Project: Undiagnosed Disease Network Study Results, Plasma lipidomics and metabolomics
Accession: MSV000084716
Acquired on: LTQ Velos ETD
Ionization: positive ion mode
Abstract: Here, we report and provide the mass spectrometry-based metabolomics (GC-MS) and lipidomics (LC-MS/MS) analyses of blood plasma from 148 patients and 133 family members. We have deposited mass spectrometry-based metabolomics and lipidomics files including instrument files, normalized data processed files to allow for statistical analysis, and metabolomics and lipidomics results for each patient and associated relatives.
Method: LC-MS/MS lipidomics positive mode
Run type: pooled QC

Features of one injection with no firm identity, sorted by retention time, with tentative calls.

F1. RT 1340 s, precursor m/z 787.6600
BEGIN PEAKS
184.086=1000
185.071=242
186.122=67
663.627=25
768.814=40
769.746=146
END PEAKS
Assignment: Tentatively the lipid SM 40:2;O2 (C45H89N2O6P, [M+H]+). The selected precursor is its M+2 isotope peak. Confidence 0.54.

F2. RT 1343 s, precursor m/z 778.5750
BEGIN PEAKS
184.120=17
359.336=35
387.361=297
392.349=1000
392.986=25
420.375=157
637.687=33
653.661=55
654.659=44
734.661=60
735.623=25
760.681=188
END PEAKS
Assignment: Ion formula probably C45H81NO7P+. A better scan would help confirm this.

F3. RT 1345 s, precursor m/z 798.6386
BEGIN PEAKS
184.077=1000 (C12H10NO+)
605.611=23
615.710=19
655.779=49
656.687=172
657.666=364
737.866=30
738.697=164
739.665=156
768.365=23
769.524=31
776.824=37
780.683=26
781.675=17
END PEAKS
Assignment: Probably PC O-38:3, C46H88NO7P, as [M+H]+. Confidence 0.73.

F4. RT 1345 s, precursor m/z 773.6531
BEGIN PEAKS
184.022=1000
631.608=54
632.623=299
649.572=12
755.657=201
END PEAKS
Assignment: Composition C44H90N2O6P+; not identified further. A better scan would help confirm this.

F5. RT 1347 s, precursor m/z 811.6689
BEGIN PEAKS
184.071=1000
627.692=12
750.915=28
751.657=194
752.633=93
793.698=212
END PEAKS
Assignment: Ion formula probably C47H92N2O6P+.

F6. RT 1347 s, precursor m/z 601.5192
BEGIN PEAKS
95.086=266 (C7H11+)
97.101=88 (C7H13+)
107.086=68 (C8H11+)
109.101=197 (C8H13+)
121.102=152 (C9H13+)
123.117=124 (C9H15+)
135.117=145 (C10H15+)
137.133=68 (C10H17+)
149.133=91 (C11H17+)
263.238=165 (C18H31O+)
265.253=97 (C18H33O+)
527.484=96 (C36H63O2+ loss of C3H6O2)
545.495=138 (C36H65O3+ loss of C3H4O)
601.521=1000 (precursor)
END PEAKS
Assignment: Ion formula probably C39H69O4+. Confidence 0.85.

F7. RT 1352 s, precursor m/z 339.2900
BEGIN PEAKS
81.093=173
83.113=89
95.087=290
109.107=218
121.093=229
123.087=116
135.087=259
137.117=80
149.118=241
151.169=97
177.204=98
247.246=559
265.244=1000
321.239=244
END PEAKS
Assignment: Ion formula probably C21H39O3+. A better scan would help confirm this.

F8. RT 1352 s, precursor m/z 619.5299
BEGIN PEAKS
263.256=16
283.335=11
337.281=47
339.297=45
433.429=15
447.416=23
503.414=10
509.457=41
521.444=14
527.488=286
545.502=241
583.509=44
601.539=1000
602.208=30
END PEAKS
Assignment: Composition C39H71O5+; not identified further. A better scan would help confirm this. Some main peaks are unassigned, so the spectrum may be mixed.

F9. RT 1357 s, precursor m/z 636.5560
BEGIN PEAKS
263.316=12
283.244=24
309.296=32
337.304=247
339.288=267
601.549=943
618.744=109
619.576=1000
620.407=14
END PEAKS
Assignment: Ion formula probably C39H74NO5+. A better scan would help confirm this. Some main peaks are unassigned, so the spectrum may be mixed.

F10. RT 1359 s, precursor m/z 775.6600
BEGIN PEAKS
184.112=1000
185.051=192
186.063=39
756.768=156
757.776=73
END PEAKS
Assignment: Tentatively the lipid SM 39:1;O2 (C44H89N2O6P, [M+H]+). The selected precursor is its M+2 isotope peak. Confidence 0.56.

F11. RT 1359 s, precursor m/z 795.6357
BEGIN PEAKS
146.982=179 (C2H5NaO4P+)
184.074=18
572.579=30
590.590=24
612.571=1000
613.575=322
736.564=344 (C41H80NNaO6P+ loss of C3H9N)
737.568=118
795.638=20 (precursor)
END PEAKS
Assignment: Ion C44H89N2NaO6P+, likely [M+Na]+ of C44H89N2O6P; structure open. Confidence 0.78.

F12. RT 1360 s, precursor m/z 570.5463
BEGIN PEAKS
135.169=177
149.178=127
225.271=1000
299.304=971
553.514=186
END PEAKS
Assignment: Ion formula probably C35H72NO4+. A better scan would help confirm this.

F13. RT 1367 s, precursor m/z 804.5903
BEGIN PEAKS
184.079=126
185.025=15
322.367=19
385.291=283 (C29H37+)
420.339=1000
421.013=26
662.604=16
663.574=22
680.656=16
760.594=114
761.557=42
785.690=19
786.629=175
END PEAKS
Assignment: Composition C47H83NO7P+; not identified further. Likely class: Glycerophospholipids. A better scan would help confirm this. Confidence 0.98.

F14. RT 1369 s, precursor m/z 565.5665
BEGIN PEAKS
281.296=228 (C18H37N2+)
282.280=993 (C18H36NO+)
299.306=336 (C18H39N2O+)
309.327=230 (C20H41N2+)
310.311=1000 (C20H40NO+)
327.338=316 (C20H43N2O+)
565.568=20 (precursor)
END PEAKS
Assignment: Likely N-[2-(hexadecanoylamino)ethyl]octadecanamide, CCCCCCCCCCCCCCCCCC(=O)NCCNC(=O)CCCCCCCCCCCCCCC or a close isomer (C36H72N2O2, [M+H]+). Likely class: Fatty Acyls. Confidence 0.73.
Structure candidates for C36H72N2O2 [M+H]+, most likely first: N-[2-(hexadecanoylamino)ethyl]octadecanamide, CCCCCCCCCCCCCCCCCC(=O)NCCNC(=O)CCCCCCCCCCCCCCC (0.73); none of these (0.27)

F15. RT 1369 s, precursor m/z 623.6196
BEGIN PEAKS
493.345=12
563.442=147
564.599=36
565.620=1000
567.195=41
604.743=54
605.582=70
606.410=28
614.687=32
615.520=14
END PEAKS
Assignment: Reads as inorganic or metal-containing ion. A better scan would help confirm this. Confidence 0.78.

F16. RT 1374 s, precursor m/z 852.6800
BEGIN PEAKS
184.038=1000 (C4H11NO5P+)
185.035=219 (C8H10O3P+)
186.069=52
565.547=15
566.568=11
668.489=21
669.768=18
792.693=161
793.661=254
809.697=37
822.488=32
834.195=11
END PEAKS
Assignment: Ion C50H95NO7P+, likely [M+H]+ of C50H94NO7P; structure open. Likely class: Glycerophospholipids. A better scan would help confirm this. Confidence 0.87.

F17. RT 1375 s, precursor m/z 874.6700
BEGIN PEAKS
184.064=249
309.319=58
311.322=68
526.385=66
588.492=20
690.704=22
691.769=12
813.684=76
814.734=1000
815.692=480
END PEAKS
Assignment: Ion formula probably C52H93NO7P+. A better scan would help confirm this.

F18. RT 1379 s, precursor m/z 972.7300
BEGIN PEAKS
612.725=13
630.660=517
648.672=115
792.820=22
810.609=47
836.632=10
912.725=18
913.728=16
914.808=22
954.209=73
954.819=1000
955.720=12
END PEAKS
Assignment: Ion formula probably C54H102NO13+. A better scan would help confirm this. Some main peaks are unassigned, so the spectrum may be mixed.

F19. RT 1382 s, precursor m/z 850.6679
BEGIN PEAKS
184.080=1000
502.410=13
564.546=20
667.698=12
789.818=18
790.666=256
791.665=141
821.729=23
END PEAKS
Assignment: Composition C50H93NO7P+; not identified further. A better scan would help confirm this.

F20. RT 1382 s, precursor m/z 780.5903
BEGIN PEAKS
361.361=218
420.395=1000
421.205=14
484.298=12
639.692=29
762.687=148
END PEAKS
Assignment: Ion formula probably C45H83NO7P+. Confidence 0.70.

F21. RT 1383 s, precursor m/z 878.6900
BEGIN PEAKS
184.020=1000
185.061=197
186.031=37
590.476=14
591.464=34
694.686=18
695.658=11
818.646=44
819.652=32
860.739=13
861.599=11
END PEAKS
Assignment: Ion formula probably C52H95NO7P+. The selected precursor is its M+2 isotope peak.

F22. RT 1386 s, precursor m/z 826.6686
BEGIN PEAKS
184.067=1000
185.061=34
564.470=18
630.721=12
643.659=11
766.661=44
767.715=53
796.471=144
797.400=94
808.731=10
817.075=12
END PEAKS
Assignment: Ion formula probably C48H93NO7P+. A better scan would help confirm this. Some main peaks are unassigned, so the spectrum may be mixed.

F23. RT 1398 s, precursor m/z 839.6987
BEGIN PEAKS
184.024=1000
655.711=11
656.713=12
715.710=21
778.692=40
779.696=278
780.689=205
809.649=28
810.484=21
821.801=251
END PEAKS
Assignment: Ion formula probably C49H96N2O6P+. A better scan would help confirm this.

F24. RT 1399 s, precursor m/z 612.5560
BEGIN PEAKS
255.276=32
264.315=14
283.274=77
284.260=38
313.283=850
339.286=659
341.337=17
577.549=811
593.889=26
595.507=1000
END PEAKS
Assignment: Reads as inorganic or metal-containing ion. Confidence 0.80.

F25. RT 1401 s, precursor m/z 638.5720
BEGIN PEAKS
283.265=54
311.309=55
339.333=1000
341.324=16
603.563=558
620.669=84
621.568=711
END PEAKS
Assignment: Ion formula probably C39H76NO5+.

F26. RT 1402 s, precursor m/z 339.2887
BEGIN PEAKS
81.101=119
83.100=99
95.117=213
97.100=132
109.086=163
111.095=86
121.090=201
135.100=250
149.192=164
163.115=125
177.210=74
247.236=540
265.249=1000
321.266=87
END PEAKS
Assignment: Ion formula probably C21H39O3+. A better scan would help confirm this.

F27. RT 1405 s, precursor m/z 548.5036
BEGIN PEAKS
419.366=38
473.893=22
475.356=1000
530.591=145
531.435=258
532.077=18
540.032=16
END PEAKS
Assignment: Composition C35H66NO3+; not identified further. A better scan would help confirm this. Some main peaks are unassigned, so the spectrum may be mixed.

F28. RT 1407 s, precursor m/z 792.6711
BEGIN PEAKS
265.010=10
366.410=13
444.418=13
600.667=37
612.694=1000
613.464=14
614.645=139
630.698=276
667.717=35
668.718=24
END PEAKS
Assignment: Ion formula probably C48H90NO7+. A better scan would help confirm this. Some main peaks are unassigned, so the spectrum may be mixed.

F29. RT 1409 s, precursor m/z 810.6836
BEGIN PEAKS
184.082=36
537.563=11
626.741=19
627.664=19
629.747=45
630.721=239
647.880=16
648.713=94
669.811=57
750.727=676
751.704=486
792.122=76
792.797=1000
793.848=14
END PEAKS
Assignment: Composition C48H92NO8+; not identified further. A better scan would help confirm this. Some main peaks are unassigned, so the spectrum may be mixed.
